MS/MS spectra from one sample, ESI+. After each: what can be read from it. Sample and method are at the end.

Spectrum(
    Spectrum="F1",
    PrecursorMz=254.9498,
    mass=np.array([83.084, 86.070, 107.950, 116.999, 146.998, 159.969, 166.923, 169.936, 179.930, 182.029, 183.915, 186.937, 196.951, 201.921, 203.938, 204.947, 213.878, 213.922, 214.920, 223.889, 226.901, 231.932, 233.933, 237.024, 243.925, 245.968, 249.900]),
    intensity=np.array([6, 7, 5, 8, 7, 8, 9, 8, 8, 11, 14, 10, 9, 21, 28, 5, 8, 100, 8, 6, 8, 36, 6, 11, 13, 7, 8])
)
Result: Best ion formula, uncertain: C7H6Cl3N2O2+. This scan alone may not settle the call. It comes off at 10.5 min.

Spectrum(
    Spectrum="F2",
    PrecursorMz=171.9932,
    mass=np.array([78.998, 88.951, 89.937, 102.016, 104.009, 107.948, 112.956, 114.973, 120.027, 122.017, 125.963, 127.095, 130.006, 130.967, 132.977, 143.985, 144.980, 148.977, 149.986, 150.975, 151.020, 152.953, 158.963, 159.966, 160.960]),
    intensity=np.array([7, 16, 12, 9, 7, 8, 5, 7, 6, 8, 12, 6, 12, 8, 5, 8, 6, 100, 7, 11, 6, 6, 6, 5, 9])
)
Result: Likely inorganic or metal-containing ion. It comes off at 10.5 min.

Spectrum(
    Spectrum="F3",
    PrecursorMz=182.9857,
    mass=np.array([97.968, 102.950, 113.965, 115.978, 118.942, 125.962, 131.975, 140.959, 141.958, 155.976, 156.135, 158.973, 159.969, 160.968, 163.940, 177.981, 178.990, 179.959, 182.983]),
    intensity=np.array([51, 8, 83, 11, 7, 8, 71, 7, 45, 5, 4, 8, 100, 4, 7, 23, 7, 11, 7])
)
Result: Likely inorganic or metal-containing ion. It comes off at 10.5 min.

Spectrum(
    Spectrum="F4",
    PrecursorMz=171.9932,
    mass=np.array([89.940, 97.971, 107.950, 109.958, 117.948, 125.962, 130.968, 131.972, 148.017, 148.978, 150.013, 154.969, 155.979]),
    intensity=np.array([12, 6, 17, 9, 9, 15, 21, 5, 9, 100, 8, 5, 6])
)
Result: Likely inorganic or metal-containing ion. It comes off at 10.5 min.

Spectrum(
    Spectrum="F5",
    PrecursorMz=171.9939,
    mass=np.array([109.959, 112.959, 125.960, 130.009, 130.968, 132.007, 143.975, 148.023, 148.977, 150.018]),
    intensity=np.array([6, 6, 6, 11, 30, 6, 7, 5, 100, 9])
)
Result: Likely inorganic or metal-containing ion. It comes off at 10.5 min.

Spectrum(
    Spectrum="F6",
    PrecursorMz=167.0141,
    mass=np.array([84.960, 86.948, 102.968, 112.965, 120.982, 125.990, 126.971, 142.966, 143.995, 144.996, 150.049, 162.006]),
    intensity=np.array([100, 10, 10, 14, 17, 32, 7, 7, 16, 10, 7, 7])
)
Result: Likely inorganic or metal-containing ion. It comes off at 10.5 min.

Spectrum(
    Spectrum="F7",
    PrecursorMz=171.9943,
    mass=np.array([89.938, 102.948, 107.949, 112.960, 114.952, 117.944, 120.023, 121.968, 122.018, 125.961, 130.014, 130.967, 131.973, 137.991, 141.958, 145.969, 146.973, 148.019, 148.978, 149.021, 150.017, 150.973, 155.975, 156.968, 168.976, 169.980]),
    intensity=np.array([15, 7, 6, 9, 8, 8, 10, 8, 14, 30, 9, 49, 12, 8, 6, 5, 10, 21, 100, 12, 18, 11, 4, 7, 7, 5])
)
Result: Likely inorganic or metal-containing ion. It comes off at 10.5 min.

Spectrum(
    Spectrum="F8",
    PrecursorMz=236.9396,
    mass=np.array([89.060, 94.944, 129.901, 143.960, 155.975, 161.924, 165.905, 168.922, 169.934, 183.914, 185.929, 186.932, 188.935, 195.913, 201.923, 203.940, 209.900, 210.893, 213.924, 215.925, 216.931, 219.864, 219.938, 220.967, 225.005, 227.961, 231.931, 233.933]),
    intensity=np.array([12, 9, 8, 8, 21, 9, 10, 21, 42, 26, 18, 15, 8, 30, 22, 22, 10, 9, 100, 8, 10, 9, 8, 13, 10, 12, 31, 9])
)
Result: Likely inorganic or metal-containing ion. It comes off at 10.5 min.

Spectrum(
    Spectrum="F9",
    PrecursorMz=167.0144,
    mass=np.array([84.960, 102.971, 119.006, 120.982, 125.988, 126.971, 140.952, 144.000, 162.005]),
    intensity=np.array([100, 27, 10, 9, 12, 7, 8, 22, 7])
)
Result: Likely inorganic or metal-containing ion. It comes off at 10.5 min.

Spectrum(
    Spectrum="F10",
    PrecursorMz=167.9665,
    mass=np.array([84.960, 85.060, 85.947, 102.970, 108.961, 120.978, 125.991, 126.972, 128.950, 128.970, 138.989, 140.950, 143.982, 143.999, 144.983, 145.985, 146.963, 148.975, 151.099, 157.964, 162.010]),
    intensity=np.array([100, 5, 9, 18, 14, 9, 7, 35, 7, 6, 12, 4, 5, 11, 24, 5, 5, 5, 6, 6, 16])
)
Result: Likely inorganic or metal-containing ion. It comes off at 10.6 min.

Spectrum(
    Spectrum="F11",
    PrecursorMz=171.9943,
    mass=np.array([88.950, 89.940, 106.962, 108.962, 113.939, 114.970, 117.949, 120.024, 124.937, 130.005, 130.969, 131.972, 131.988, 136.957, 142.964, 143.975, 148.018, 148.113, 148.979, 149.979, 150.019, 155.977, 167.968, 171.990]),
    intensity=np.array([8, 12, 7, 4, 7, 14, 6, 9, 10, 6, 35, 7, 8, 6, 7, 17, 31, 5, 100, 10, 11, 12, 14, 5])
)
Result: Likely inorganic or metal-containing ion. It comes off at 10.6 min.

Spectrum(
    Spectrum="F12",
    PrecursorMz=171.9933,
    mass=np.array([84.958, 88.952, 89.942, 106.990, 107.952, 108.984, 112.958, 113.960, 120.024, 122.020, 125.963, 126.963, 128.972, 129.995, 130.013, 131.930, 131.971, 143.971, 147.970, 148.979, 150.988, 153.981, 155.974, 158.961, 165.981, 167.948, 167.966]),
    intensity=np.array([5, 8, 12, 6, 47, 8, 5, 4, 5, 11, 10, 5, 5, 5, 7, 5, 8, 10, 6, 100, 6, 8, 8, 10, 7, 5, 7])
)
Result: Likely inorganic or metal-containing ion. It comes off at 10.6 min.

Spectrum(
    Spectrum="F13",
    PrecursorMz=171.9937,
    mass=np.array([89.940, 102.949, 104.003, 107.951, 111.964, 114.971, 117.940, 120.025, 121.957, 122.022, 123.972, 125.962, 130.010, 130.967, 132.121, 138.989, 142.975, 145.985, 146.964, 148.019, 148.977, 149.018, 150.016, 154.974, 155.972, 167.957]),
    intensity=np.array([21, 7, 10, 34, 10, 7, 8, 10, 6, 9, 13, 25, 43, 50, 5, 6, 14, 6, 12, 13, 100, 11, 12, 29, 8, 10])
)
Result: Likely inorganic or metal-containing ion. It comes off at 10.6 min.

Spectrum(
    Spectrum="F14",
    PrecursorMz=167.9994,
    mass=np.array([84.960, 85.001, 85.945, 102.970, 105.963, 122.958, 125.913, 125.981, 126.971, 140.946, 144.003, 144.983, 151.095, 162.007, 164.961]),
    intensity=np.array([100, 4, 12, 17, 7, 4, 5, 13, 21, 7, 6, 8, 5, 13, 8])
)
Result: Likely inorganic or metal-containing ion. It comes off at 10.6 min.

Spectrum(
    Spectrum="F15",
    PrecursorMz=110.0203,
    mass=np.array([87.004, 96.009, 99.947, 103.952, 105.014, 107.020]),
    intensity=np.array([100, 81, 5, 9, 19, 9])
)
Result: Likely magnesium adduct ion: MgC2H4N3O+. It comes off at 10.6 min.

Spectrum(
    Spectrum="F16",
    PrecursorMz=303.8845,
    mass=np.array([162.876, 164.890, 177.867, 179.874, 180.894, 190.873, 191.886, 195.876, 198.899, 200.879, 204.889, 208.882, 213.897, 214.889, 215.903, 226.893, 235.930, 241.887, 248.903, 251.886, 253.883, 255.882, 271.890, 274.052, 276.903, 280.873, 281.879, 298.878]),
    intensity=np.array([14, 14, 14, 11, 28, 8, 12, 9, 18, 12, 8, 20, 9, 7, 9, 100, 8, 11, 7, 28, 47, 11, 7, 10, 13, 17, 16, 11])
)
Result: Likely inorganic or metal-containing ion. It comes off at 10.6 min.

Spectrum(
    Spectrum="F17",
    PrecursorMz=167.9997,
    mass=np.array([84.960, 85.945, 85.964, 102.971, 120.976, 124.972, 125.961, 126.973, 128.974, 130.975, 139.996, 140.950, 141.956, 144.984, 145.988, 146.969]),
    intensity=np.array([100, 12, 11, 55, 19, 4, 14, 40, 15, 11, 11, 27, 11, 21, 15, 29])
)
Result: Likely inorganic or metal-containing ion. It comes off at 10.6 min.

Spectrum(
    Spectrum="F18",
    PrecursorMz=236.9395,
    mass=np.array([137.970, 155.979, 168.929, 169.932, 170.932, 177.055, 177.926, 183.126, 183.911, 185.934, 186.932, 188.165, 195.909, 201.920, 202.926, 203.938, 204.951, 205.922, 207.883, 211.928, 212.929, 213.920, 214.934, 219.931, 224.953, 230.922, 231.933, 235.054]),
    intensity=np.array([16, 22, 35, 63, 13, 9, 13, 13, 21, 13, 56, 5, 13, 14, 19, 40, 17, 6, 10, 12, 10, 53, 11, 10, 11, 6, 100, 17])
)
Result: Likely inorganic or metal-containing ion. It comes off at 10.6 min.

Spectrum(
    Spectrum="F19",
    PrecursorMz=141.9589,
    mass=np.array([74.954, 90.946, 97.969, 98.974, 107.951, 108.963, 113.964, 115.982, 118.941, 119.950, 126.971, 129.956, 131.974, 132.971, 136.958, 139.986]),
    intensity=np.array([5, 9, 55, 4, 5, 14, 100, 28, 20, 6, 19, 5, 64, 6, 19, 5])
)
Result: Likely inorganic or metal-containing ion. It comes off at 10.6 min.

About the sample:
Organism: Homo sapiens
Instrument: maXis
Study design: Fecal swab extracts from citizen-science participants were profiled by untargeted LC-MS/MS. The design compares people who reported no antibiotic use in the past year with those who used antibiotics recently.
This injection: method: RP C18 LC-MS/MS positive, maXis qTOF; material: feces (swab extract); extract: 90% ethanol
Dataset: AMG 500 antibiotics 09222016
